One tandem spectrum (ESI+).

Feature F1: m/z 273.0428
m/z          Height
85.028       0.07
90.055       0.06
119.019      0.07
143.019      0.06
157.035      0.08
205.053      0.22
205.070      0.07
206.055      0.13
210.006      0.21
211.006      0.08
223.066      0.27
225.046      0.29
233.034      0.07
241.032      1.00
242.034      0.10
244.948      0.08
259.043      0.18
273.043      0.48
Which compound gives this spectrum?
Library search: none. No confident formula. By mass alone: 85.028 C4H5O2+. RT = 18 s

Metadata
Source given for the study: environmental samples
Instrument: Q Exactive
Preparation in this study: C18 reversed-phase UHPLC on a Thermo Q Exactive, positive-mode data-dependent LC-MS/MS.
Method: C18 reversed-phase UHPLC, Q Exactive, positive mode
Project: EMP 500 Metabolomics
